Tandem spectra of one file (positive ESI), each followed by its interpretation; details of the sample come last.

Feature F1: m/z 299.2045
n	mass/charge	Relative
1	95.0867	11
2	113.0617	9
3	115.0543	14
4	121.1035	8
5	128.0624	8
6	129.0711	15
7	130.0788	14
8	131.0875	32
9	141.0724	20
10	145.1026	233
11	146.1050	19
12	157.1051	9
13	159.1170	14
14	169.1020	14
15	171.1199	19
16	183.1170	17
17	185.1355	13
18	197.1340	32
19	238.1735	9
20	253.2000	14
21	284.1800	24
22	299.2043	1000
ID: Unassigned. Retention 3.7 min.

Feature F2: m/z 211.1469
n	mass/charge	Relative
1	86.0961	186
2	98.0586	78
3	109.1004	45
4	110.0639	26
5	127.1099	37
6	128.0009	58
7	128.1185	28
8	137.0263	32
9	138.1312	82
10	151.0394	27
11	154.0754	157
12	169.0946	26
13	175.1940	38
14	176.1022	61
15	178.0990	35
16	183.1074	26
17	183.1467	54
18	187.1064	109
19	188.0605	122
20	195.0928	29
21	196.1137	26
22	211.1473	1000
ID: Fragments with one fitting formula: 109.1004 C8H13+. Retention 3.8 min.

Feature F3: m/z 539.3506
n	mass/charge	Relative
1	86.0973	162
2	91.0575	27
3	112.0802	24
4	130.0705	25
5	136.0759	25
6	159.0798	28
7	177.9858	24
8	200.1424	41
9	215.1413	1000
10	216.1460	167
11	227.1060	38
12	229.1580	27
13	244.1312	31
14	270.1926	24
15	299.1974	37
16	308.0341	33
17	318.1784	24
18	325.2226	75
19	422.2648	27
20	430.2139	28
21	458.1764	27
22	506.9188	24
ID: Fragments with one fitting formula: 86.0973 C5H12N+. Candidate ion formulas, none certain: C29H51N2O5S+ (83% of fragment height). Retention 3.7 min.

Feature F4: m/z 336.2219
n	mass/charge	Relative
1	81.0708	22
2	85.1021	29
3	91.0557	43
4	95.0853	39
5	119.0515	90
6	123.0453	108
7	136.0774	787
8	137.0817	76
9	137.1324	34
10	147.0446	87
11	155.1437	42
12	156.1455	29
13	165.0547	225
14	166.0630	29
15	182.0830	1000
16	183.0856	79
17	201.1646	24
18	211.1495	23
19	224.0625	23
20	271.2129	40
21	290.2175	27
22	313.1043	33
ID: Candidate ion formulas, none certain: C16H34NO4S+ (75% of fragment height). Retention 3.8 min.

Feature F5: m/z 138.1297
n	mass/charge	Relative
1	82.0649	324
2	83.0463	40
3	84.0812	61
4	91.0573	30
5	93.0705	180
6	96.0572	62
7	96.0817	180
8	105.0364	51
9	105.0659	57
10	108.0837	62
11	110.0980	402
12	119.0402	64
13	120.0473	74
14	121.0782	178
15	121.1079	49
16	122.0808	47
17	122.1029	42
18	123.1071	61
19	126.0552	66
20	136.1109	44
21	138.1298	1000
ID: Mass differences fit C2H4 to 110.0980, C3H6 to 96.0817, C2H7N to 93.0705. Fragments with one fitting formula: 96.0817 C6H10N+, 93.0705 C7H9+, 84.0812 C5H10N+. Retention 3.5 min.

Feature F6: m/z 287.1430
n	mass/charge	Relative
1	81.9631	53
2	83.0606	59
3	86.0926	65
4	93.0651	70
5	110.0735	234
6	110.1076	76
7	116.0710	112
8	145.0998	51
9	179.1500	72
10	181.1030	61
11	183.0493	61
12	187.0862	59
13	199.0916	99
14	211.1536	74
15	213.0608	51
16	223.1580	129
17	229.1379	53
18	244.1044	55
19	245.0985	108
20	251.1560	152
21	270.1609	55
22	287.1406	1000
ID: Fragments with one fitting formula: 116.0710 C5H10NO2+, 83.0606 C4H7N2+. Retention 3.6 min.

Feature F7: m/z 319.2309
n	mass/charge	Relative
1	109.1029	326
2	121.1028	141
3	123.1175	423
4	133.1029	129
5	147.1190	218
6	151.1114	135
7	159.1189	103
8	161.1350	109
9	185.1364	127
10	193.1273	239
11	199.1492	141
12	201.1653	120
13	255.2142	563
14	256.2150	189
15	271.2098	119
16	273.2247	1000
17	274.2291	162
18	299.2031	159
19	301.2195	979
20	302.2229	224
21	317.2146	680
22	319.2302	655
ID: Mass differences fit H2O to 301.2195, CH2O2 to 273.2247, CH2O2 + H2O to 255.2142. Candidate ion formulas, none certain: C17H35O3S+ (66% of fragment height). If right, neutral C17H34O3S, [M+H]+. Under C17H35O3S+: peaks explained: 301.2195 C17H33O2S+, 273.2247 C16H33OS+, 271.2098 C16H31OS+, 255.2142 C16H31S+, 201.1653 C12H25S+, 185.1364 C11H21S+, 161.1350 C9H21S+, 159.1189 C9H19S+, 151.1114 C10H15O+, 147.1190 C8H19S+, 123.1175 C9H15+. Retention 3.6 min.

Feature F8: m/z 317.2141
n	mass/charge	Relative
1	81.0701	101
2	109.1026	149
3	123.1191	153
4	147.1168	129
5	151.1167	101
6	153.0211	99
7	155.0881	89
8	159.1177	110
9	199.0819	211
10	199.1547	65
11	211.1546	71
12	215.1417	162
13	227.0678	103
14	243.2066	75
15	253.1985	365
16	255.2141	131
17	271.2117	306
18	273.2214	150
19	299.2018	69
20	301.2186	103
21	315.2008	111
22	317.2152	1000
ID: Mass differences fit H2O to 299.2018, CH2O2 + H2O to 253.1985. Fragments with one fitting formula: 81.0701 C6H9+. Retention 3.6 min.

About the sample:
Instrument: maXis
Run type: blank
Method: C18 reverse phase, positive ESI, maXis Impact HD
Dataset: HMP cultures full set
